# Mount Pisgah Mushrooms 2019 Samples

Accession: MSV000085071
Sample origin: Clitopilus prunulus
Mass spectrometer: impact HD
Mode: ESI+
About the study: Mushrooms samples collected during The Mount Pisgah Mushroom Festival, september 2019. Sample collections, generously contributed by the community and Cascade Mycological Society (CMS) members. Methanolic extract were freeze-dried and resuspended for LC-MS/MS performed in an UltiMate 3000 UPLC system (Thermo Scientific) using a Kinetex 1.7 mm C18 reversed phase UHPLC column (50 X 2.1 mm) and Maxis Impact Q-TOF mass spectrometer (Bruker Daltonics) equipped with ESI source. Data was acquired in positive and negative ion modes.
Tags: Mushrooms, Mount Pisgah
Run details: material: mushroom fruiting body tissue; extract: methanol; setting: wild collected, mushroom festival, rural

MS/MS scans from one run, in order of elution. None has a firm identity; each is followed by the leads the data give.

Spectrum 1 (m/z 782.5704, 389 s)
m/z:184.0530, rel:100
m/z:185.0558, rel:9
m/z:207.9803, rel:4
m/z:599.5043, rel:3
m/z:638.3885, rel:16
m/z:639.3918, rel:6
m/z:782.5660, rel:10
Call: Best ion formula, uncertain: C44H81NO8P+. Another ion of the same compound would help confirm this.

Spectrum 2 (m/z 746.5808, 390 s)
m/z:184.0544, rel:45
m/z:259.2259, rel:31, annotation:C15H31O3+
m/z:272.2442, rel:39
m/z:276.2553, rel:51
m/z:277.2405, rel:50, annotation:C18H31NO+•
m/z:282.2632, rel:21
m/z:294.2664, rel:36
m/z:295.2653, rel:14
m/z:317.1975, rel:16, annotation:C16H29O6+
m/z:530.4894, rel:23
m/z:548.5035, rel:59, annotation:C35H66NO3+
m/z:549.5023, rel:23, annotation:C39H65O+
m/z:566.5133, rel:100, annotation:C35H68NO4+
m/z:567.5142, rel:36
Call: Best ion formula, uncertain: C41H80NO10+.

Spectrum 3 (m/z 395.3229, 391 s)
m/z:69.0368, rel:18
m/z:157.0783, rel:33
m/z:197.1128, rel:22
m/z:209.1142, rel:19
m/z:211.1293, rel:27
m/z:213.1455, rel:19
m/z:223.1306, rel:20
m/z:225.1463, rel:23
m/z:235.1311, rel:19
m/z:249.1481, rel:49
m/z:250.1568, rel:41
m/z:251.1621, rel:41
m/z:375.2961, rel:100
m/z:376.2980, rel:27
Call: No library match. No confident formula.

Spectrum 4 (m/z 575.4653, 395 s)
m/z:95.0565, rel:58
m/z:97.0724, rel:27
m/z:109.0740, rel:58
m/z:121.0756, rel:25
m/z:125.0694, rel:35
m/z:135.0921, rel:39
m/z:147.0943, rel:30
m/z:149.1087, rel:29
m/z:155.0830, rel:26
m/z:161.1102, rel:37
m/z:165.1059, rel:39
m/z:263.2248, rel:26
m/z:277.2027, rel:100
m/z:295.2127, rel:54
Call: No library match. No confident formula. Fragments with one fitting formula: 135.0921 C8H11N2+, 121.0756 C7H9N2+.

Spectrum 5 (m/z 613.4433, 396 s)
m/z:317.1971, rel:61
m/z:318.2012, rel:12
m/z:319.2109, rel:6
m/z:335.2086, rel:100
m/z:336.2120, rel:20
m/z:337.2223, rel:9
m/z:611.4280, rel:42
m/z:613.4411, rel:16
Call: Best ion formula, uncertain: C36H62NaO6+. This scan alone may not settle the call.

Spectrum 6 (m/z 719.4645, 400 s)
m/z:120.9402, rel:20
m/z:132.0764, rel:17
m/z:304.2529, rel:18
m/z:306.2673, rel:79
m/z:384.2201, rel:26
m/z:386.2368, rel:100
m/z:575.4993, rel:41
m/z:576.5066, rel:19
m/z:599.5015, rel:68, annotation:C37H68NaO4+
m/z:600.5039, rel:35
m/z:621.4842, rel:100, annotation:C39H66NaO4+
m/z:622.4919, rel:43, annotation:C39H67NaO4+•
m/z:623.4919, rel:21
m/z:719.4608, rel:47, annotation:precursor
Call: Ion C39H69NaO8P+, likely [M+Na]+ of C39H69O8P; structure open.

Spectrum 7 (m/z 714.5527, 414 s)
m/z:245.2125, rel:22, annotation:C17H27N+•
m/z:259.2271, rel:17, annotation:C15H31O3+
m/z:262.2388, rel:100, annotation:C14H32NO3+
m/z:263.2390, rel:24
m/z:272.2455, rel:19
m/z:276.2554, rel:66
m/z:516.4731, rel:41
m/z:517.4780, rel:17
m/z:534.4837, rel:26
m/z:575.5024, rel:77, annotation:C37H67O4+
m/z:576.5072, rel:29
m/z:599.5008, rel:49, annotation:C39H67O4+
m/z:600.5077, rel:23
m/z:621.4852, rel:21
Call: A weak lead: HexCer 34:2;O3, C40H75NO9, [M+H]+.

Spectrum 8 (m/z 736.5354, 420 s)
m/z:109.0735, rel:6
m/z:120.9398, rel:15
m/z:163.9847, rel:13
m/z:575.5004, rel:28
m/z:576.5046, rel:17
m/z:597.4874, rel:29
m/z:598.4916, rel:9
m/z:619.4666, rel:44
m/z:620.4731, rel:18, annotation:C33H66NO9+
m/z:717.4475, rel:29
m/z:718.4548, rel:12
m/z:733.4941, rel:7
m/z:733.5479, rel:6
m/z:736.5351, rel:100, annotation:precursor
Call: A weak lead: HexCer 34:2;O3, C40H75NO9, [M+Na]+. Another ion of the same compound would help confirm this.

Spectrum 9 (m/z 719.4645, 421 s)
m/z:120.9393, rel:11
m/z:263.2199, rel:11
m/z:337.2628, rel:7
m/z:384.2227, rel:13
m/z:575.5032, rel:100
m/z:576.5059, rel:48
m/z:577.5096, rel:9
m/z:599.5016, rel:32, annotation:C37H68NaO4+
m/z:600.5082, rel:14
m/z:601.5114, rel:8
m/z:621.4836, rel:41, annotation:C39H66NaO4+
m/z:622.4893, rel:26
m/z:717.4529, rel:8
m/z:719.4647, rel:17, annotation:precursor
Call: Ion C39H69NaO8P+, likely [M+Na]+ of C39H69O8P; structure open. This scan alone may not settle the call.

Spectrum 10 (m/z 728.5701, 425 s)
m/z:259.2272, rel:16, annotation:C15H31O3+
m/z:272.2446, rel:18
m/z:276.2548, rel:100, annotation:C15H34NO3+
m/z:277.2581, rel:24
m/z:294.2667, rel:11
m/z:338.2955, rel:5
m/z:368.3067, rel:14, annotation:C26H40O+•
m/z:530.4902, rel:28
m/z:531.4932, rel:12
m/z:532.5051, rel:8
m/z:548.5009, rel:16, annotation:C35H66NO3+
m/z:549.5035, rel:7
m/z:710.5571, rel:8, annotation:C41H76NO8+
m/z:711.5611, rel:5
Call: A weak lead: HexCer 35:2;O3, C41H77NO9, [M+H]+. This scan alone may not settle the call.

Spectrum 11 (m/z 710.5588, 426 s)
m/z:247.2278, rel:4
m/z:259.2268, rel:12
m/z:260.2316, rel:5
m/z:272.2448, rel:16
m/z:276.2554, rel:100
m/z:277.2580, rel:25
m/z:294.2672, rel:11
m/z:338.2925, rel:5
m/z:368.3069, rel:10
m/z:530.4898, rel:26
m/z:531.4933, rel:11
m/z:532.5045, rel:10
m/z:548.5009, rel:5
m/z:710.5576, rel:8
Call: Best ion formula, uncertain: C41H76NO8+. This scan alone may not settle the call.

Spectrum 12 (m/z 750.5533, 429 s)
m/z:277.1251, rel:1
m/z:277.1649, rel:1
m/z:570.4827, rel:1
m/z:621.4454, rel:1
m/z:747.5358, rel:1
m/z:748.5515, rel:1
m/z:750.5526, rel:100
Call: Best ion formula, uncertain: C41H77NNaO9+. This scan alone may not settle the call.

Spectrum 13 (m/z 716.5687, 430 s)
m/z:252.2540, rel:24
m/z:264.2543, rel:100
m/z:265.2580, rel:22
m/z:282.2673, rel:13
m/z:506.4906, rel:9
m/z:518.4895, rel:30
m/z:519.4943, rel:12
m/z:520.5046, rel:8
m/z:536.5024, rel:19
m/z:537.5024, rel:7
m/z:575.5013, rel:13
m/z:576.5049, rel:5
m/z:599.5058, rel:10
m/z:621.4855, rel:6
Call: Best ion formula, uncertain: C40H78NO9+. This scan alone may not settle the call. Much of the strong signal is not assigned to this ion.

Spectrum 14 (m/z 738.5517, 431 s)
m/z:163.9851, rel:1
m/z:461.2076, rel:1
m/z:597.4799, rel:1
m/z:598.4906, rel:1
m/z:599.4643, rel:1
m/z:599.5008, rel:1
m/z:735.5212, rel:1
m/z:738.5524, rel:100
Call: Best ion formula, uncertain: C40H77NNaO9+. Another ion of the same compound would help confirm this.

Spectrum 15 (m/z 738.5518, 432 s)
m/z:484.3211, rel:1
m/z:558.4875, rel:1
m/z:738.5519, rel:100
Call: Best ion formula, uncertain: C40H77NNaO9+. Another ion of the same compound would help confirm this.

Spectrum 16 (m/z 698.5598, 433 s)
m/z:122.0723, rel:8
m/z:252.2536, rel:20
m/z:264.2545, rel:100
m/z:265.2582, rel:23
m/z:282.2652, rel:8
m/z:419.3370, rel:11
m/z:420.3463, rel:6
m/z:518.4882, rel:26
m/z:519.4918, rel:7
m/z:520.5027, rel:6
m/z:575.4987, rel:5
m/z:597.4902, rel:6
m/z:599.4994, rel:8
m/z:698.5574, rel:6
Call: Best ion formula, uncertain: C40H76NO8+. Another ion of the same compound would help confirm this. Much of the strong signal is not assigned to this ion.

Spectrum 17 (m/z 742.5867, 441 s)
m/z:259.2272, rel:8, annotation:C15H31O3+
m/z:262.2372, rel:8, annotation:C14H32NO3+
m/z:272.2446, rel:8
m/z:276.2548, rel:100, annotation:C15H34NO3+
m/z:277.2606, rel:16
m/z:286.2586, rel:18
m/z:290.2728, rel:19
m/z:382.3178, rel:14
m/z:544.5050, rel:30
m/z:545.5092, rel:11
m/z:562.5189, rel:18, annotation:C36H68NO3+
m/z:563.5235, rel:12
m/z:622.0304, rel:10
m/z:724.5682, rel:11, annotation:C42H78NO8+
Call: Probably HexCer 36:2;O3, C42H79NO9, as [M+H]+.

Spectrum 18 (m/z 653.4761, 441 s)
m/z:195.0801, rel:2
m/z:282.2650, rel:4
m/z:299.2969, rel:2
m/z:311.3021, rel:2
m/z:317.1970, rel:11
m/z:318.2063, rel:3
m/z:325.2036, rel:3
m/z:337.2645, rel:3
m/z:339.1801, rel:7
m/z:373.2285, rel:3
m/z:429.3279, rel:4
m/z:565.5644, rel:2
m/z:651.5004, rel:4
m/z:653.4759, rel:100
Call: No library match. No confident formula.

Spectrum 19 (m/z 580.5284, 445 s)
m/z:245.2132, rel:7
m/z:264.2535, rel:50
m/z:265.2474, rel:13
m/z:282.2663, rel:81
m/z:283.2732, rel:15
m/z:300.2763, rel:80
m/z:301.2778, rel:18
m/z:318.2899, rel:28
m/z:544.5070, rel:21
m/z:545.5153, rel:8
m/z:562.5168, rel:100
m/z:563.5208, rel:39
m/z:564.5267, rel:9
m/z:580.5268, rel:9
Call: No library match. No confident formula. Mass differences fit H2O to 562.5168, 2 H2O to 544.5070.

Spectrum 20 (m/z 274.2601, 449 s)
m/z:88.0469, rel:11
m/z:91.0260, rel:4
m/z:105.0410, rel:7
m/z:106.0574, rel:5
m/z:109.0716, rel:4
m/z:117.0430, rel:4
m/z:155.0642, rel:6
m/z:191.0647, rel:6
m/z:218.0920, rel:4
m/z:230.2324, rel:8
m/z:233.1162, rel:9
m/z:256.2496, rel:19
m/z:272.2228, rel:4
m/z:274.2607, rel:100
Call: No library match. No confident formula. Mass differences fit H2O to 256.2496.

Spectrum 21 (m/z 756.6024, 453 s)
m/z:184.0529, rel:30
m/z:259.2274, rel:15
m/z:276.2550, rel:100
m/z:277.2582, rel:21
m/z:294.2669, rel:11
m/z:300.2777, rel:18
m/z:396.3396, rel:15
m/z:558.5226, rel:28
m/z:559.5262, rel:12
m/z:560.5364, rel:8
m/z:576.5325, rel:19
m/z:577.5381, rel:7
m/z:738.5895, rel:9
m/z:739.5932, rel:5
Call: Best ion formula, uncertain: C43H82NO9+. This scan alone may not settle the call.

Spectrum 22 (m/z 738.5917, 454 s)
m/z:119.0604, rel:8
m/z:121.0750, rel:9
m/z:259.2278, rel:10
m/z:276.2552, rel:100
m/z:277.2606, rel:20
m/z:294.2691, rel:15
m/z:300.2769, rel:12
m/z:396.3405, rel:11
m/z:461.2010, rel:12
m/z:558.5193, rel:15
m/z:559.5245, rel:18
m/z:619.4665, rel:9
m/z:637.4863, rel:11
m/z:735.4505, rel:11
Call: Best ion formula, uncertain: C43H80NO8+. Another ion of the same compound would help confirm this.

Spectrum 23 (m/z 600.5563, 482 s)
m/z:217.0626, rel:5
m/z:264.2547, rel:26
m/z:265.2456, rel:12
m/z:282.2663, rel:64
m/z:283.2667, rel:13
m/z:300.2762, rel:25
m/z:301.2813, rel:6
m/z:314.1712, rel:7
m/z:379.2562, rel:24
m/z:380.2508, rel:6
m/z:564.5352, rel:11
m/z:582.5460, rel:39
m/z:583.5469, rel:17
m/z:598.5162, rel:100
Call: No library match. No confident formula. Mass differences fit H2O to 582.5460, 2 H2O to 564.5352.

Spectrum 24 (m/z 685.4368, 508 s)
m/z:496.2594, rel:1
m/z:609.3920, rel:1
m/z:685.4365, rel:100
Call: Best ion formula, uncertain: C42H63NaO4P+. Another ion of the same compound would help confirm this.

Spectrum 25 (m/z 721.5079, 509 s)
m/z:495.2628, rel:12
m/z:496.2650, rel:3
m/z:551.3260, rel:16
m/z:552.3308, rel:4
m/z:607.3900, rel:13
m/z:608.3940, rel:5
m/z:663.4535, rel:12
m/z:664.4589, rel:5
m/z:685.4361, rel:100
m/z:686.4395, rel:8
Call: Best ion formula, uncertain: C44H70N2O4P+. Another ion of the same compound would help confirm this. Much of the strong signal is not assigned to this ion.

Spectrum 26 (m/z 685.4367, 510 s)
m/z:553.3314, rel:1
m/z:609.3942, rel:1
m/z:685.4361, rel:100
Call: Best ion formula, uncertain: C42H63NaO4P+. Another ion of the same compound would help confirm this.

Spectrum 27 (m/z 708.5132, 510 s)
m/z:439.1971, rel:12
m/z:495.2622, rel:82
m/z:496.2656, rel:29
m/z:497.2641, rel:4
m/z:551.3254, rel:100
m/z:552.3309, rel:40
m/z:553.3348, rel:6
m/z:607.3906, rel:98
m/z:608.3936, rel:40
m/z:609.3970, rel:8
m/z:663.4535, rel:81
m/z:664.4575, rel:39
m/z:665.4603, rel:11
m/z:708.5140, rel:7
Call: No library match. Formula candidates: C37H76NO7P2+, score 0.09. Mass differences fit C2H7N to 663.4535.

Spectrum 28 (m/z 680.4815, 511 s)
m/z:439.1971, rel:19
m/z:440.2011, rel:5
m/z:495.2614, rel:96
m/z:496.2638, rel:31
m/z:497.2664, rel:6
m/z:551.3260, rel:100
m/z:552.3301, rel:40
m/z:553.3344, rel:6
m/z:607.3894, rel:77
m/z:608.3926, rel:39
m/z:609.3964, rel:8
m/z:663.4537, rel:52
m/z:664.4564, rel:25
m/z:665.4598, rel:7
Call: [M+NH4]+ of C42H63O4P, probably Tris(2,4-di-tert-butylphenyl)phosphate, CC(C)(C)c1ccc(OP(=O)(Oc2ccc(C(C)(C)C)cc2C(C)(C)C)Oc2ccc(C(C)(C)C)cc2C(C)(C)C)c(C(C)(C)C)c1.

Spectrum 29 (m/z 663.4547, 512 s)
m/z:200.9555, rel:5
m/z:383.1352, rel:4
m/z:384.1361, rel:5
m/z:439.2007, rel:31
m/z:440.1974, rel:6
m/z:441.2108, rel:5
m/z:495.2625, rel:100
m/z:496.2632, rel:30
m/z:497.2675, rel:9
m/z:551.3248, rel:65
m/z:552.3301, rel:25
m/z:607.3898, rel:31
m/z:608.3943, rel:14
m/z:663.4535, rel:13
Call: Best ion formula, uncertain: C42H64O4P+. Another ion of the same compound would help confirm this.
